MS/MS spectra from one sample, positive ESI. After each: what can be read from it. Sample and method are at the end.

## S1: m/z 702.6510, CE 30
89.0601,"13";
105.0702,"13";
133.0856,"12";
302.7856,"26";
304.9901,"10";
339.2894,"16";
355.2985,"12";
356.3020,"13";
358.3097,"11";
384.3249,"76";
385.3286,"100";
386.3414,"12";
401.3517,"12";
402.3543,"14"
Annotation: Formula: undetermined. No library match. The spectrum may be mixed. RT 13.8 min.

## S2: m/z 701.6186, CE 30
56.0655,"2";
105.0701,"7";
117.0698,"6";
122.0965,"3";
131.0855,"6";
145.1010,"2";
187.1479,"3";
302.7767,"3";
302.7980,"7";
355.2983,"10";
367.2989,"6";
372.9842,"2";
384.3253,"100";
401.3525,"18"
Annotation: Ion formula probably C44H81N2O4+. Likely class: Fatty Acyls. Confidence 0.67. RT 13.8 min.
Assigned peaks: 105.0701 C8H9+ | 117.0698 C9H9+ | 131.0855 C10H11+ | 401.3525 C26H45N2O+
Structure candidates for C44H80N2O4 [M+H]+, most likely first: 0.50 CCCCCCC(O)CCCCCCCCCCC(=O)NCc1cccc(CNC(=O)CCCCCCCCCCC(O)CCCCCC)c1 | 0.50 other

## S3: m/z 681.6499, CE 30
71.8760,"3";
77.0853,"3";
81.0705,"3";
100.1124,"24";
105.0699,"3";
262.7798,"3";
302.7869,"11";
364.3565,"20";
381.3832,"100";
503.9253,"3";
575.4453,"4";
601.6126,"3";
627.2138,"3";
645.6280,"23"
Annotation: The ion is C42H85N2O4+. RT 13.8 min.

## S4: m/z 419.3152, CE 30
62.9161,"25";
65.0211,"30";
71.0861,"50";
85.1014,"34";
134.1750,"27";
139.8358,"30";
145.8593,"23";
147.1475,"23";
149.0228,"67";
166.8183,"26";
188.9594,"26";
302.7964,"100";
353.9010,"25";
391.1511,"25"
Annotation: Ion formula probably C26H43O4+. This spectrum alone may not be enough to confirm it. Much of the strong signal is not assigned to this ion. RT 13.8 min.

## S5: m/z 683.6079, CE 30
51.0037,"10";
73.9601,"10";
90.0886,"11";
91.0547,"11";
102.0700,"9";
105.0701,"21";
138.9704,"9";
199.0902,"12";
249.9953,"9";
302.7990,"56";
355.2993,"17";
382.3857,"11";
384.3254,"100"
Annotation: Formula: undetermined. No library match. RT 13.8 min.

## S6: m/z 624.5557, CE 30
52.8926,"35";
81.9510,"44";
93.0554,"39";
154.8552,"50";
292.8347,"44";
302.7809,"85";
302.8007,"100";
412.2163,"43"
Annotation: Likely inorganic or metal-containing ion. Confidence 0.65. RT 13.8 min.

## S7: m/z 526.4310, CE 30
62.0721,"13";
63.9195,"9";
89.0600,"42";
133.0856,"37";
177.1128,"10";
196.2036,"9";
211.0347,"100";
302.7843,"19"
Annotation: Ion formula probably C27H60NO8+. This spectrum alone may not be enough to confirm it. Much of the strong signal is not assigned to this ion. RT 13.8 min.

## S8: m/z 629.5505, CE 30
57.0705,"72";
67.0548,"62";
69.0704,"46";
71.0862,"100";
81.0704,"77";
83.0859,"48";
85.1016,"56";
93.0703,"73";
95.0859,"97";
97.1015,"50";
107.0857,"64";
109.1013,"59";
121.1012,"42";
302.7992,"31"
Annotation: Ion formula probably C41H73O4+. Confidence 0.74. RT 13.8 min.
Assigned peaks: 57.0705 C4H9+ | 67.0548 C5H7+ | 69.0704 C5H9+ | 71.0862 C5H11+ | 81.0704 C6H9+ | 83.0859 C6H11+ | 85.1016 C6H13+ | 93.0703 C7H9+ | 95.0859 C7H11+ | 97.1015 C7H13+ | 107.0857 C8H11+ | 109.1013 C8H13+ | 121.1012 C9H13+

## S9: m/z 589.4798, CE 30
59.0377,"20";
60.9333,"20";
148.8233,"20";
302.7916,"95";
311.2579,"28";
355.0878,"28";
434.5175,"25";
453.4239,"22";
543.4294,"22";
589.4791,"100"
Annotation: The ion is C35H66NaO5+. Another ion of the same compound would help confirm this. Much of the strong signal is not assigned to this ion. RT 13.8 min.

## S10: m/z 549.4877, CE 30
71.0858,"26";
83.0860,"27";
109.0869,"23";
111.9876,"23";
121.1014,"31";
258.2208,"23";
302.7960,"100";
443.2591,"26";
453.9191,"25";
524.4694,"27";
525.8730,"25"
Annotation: The ion is C35H65O4+. This scan alone may not settle the call. Much of the strong signal is not assigned to this ion. RT 13.8 min.

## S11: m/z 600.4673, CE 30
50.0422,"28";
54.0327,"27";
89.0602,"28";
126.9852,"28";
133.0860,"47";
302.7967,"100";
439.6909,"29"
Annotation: The ion is C30H66NO10+. Much of the strong signal is not assigned to this ion. RT 13.8 min.

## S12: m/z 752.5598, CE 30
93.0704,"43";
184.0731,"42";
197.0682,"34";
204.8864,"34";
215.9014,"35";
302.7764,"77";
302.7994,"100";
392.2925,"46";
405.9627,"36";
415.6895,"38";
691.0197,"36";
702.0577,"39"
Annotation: Ion formula probably C43H79NO7P+. This scan alone may not settle the call. Much of the strong signal is not assigned to this ion. RT 13.7 min.

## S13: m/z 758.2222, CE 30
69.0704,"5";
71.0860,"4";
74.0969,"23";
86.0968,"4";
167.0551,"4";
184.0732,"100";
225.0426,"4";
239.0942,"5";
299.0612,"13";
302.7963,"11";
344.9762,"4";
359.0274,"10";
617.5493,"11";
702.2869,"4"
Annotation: Formula: undetermined. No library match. The spectrum may be mixed. RT 13.8 min.

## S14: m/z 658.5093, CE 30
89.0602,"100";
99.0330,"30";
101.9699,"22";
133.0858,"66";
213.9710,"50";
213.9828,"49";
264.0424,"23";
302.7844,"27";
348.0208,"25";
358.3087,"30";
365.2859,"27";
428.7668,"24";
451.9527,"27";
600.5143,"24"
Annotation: Formula: undetermined. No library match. RT 13.7 min.

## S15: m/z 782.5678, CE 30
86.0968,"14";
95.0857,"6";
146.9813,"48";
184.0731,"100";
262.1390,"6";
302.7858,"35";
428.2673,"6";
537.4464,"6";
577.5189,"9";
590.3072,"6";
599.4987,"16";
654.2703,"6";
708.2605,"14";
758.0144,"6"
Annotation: Ion formula probably C42H82NNaO8P+. Likely class: Glycerophospholipids. Confidence 0.79. RT 13.8 min.
Assigned peaks: 86.0968 C5H12N+ | 95.0857 C7H11+ | 146.9813 C2H5NaO4P+

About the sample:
MS platform: Thermo Q Exactive HF-X Orbitrap
Run type: pooled QC
Method: data-dependent MS2, positive mode
Run details: chromatography: Reversed phase; Thermo Accucore C30 (150 x 2.1mm,2.6um); material: Hep3B Cells
Title: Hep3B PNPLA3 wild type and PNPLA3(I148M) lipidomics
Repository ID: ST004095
